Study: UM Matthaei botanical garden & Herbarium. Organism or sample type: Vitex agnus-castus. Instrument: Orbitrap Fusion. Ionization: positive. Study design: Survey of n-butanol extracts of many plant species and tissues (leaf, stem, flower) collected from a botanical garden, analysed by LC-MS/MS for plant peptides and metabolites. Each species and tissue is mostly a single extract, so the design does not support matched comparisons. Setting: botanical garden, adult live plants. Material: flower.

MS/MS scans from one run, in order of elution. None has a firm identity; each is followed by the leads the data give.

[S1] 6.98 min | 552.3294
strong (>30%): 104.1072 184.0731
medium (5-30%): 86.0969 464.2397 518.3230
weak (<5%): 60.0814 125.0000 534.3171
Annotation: Assigned ions: 464.2397 C21H39NO8P+, 184.0731 C5H15NO4P+, 104.1072 C5H14NO+, 86.0969 C5H12N+. Tentatively the lipid LPC 18:2;O2 (C26H50NO9P, [M+H]+).

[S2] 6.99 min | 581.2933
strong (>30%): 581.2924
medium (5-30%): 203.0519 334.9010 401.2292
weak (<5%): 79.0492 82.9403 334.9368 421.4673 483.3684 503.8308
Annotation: Mass differences fit C6H12O6 to 401.2292. Assigned ions: 401.2292 C22H34NaO5+, 203.0519 C6H12NaO6+. Tentative composition C28H46NaO11+.

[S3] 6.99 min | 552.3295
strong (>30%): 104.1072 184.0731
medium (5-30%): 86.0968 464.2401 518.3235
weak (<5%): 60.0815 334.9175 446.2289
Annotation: Peaks explained: 184.0731 C5H15NO4P+, 104.1072 C5H14NO+. Tentatively the lipid LPC 18:2;O2 (C26H50NO9P, [M+H]+).

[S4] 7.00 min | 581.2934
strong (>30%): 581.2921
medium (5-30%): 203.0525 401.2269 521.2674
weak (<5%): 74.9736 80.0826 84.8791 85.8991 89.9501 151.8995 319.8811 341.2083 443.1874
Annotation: Ion formula C28H46NaO11+; adduct and structure open. A better scan would help confirm this.

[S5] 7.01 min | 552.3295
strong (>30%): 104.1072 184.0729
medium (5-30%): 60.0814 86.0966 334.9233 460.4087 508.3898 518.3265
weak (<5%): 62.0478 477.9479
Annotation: Fragments: 184.0729 C5H15NO4P+, 104.1072 C5H14NO+, 86.0966 C5H12N+, 60.0814 C3H10N+. Tentatively the lipid LPC 18:2;O2 (C26H50NO9P, [M+H]+).

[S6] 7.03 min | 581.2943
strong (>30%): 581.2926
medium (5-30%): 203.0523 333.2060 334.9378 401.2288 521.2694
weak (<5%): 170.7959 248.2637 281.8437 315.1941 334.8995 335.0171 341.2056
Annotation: Ion formula C28H46NaO11+; adduct and structure open. A better scan would help confirm this.
Ranked candidates for C28H46O11 [M+Na]+: CC(=O)OCC(O)C1(C)C=C2C(OO)CC3C(C)(C)C(OC4OC(CO)C(O)C(O)C4O)CCC3(C)C2CC1, p=0.11 | CC(=O)OCC(O)C1(C)CCC2C(=CCC3C(C)(C)C(OC4OC(CO)C(O)C(O)C4O)CCC23C)C1OO, p=0.04 | other, p=0.85

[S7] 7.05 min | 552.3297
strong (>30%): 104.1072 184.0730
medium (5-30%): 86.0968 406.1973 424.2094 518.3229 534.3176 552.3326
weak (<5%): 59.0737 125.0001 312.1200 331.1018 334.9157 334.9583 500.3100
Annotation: Fragment formulas: 424.2094 C18H35NO8P+, 184.0730 C5H15NO4P+, 104.1072 C5H14NO+. Tentatively the lipid LPC 18:2;O2 (C26H50NO9P, [M+H]+).

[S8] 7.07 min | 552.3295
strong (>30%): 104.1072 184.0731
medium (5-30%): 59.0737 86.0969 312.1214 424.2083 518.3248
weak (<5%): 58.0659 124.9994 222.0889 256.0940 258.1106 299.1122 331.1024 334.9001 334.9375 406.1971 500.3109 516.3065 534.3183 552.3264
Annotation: Peaks explained: 534.3183 C26H49NO8P+, 424.2083 C18H35NO8P+, 312.1214 C11H23NO7P+, 184.0731 C5H15NO4P+, 104.1072 C5H14NO+, 86.0969 C5H12N+. Tentatively the lipid LPC 18:2;O2 (C26H50NO9P, [M+H]+).

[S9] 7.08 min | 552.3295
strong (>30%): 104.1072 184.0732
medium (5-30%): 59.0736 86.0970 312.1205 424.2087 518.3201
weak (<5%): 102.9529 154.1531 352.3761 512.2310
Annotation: Fragments: 424.2087 C18H35NO8P+, 184.0732 C5H15NO4P+, 104.1072 C5H14NO+. Tentatively the lipid LPC 18:2;O2 (C26H50NO9P, [M+H]+).

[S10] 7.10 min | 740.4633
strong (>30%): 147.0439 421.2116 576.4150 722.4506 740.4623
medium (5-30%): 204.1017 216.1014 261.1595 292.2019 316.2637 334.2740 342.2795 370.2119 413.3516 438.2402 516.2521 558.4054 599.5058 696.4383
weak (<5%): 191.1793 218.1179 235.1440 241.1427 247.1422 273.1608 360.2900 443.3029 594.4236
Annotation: Mass differences fit H2O to 722.4506. Ranked ion formulas (unconfirmed): C45H62N3O6+ (94% of fragment height).

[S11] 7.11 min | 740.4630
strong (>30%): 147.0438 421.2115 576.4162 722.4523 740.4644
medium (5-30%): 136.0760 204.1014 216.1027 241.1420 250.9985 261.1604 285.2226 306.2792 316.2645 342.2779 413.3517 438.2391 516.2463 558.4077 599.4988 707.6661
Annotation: Mass differences fit H2O to 722.4523. Ranked ion formulas (unconfirmed): C45H62N3O6+ (89% of fragment height). Top candidate: [M+H]+ of C45H61N3O6. Assuming C45H62N3O6+: assigned ions: 722.4523 C45H60N3O5+, 576.4162 C36H54N3O3+, 438.2391 C25H32N3O4+, 421.2115 C25H29N2O4+, 413.3517 C27H45N2O+, 147.0438 C9H7O2+.

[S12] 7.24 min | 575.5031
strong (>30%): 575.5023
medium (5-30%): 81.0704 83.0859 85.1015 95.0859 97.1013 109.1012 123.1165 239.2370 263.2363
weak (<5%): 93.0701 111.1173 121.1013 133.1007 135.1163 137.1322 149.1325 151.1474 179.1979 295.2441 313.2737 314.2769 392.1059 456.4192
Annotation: Likely formula C37H68O5 ([M+H-H2O]+, ion C37H67O4+). Class: Glycerolipids. A better scan would help confirm this.

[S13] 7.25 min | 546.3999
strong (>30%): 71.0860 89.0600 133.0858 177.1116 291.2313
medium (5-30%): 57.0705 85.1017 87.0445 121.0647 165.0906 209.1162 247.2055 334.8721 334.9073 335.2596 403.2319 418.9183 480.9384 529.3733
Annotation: Mass differences fit NH3 to 529.3733. Fragments: 529.3733 C29H53O8+, 291.2313 C19H31O2+, 165.0906 C10H13O2+, 71.0860 C5H11+. Tentatively CCCCCCCCCc1ccc(OCCOCCOCCOCCOCCOCCOCCO)cc1 or a related isomer (C29H52O8, [M+NH4]+).
Ranked candidates for C29H52O8 [M+NH4]+: CCCCCCCCCc1ccc(OCCOCCOCCOCCOCCOCCOCCO)cc1, p=0.21 | CCCCCCC(C)(C)c1ccc(OCCOCCOCCOCCOCCOCCOCCO)cc1, p=0.18 | other, p=0.61

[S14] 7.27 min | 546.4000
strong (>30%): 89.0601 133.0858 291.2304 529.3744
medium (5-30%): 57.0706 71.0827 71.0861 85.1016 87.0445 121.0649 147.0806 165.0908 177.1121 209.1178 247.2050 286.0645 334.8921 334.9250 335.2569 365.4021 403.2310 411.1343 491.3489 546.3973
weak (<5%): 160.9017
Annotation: Mass differences fit NH3 to 529.3744. Main product ions: 529.3744 C29H53O8+, 403.2310 C20H35O8+, 247.2050 C17H27O+, 165.0908 C10H13O2+, 121.0649 C8H9O+, 71.0861 C5H11+. Tentatively CCCCCCCCCc1ccc(OCCOCCOCCOCCOCCOCCOCCO)cc1 or a related isomer (C29H52O8, [M+NH4]+).
Ranked candidates for C29H52O8 [M+NH4]+: CCCCCCCCCc1ccc(OCCOCCOCCOCCOCCOCCOCCO)cc1, p=0.21 | CCCCCCC(C)(C)c1ccc(OCCOCCOCCOCCOCCOCCOCCO)cc1, p=0.18 | other, p=0.61

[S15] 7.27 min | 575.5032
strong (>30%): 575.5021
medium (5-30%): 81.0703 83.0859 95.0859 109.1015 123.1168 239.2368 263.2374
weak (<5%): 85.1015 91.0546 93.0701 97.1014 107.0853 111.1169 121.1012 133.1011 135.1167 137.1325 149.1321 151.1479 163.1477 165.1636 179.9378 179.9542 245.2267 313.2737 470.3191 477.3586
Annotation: Likely formula C37H68O5 ([M+H-H2O]+, ion C37H67O4+).

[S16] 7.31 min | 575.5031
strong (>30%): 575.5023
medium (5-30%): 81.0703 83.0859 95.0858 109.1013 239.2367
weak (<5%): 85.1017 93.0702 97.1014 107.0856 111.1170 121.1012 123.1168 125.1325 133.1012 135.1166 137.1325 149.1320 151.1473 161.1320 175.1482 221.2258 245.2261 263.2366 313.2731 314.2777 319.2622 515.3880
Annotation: Likely formula C37H68O5 ([M+H-H2O]+, ion C37H67O4+). Class: Glycerolipids.

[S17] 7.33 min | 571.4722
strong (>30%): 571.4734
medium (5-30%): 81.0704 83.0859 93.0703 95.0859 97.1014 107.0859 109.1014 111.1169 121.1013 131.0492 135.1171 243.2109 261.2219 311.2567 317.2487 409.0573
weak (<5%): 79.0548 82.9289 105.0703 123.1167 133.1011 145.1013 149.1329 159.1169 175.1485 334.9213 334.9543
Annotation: Peaks explained: 311.2567 C19H35O3+, 97.1014 C7H13+, 83.0859 C6H11+. Tentative composition C37H63O4+.

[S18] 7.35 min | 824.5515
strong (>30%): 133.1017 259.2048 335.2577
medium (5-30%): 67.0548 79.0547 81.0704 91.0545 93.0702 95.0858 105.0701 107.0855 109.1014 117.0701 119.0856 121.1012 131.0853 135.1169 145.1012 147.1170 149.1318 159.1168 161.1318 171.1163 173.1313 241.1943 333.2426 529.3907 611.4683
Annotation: Small ions: 133.1017 C10H13+, 121.1012 C9H13+, 109.1014 C8H13+, 95.0858 C7H11+, 81.0704 C6H9+.

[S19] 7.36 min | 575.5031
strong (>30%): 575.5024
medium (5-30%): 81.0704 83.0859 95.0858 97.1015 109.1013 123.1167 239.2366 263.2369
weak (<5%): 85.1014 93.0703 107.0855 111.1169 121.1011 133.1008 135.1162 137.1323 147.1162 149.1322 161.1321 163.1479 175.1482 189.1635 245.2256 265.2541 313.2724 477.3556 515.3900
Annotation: Likely formula C37H68O5 ([M+H-H2O]+, ion C37H67O4+). A better scan would help confirm this.
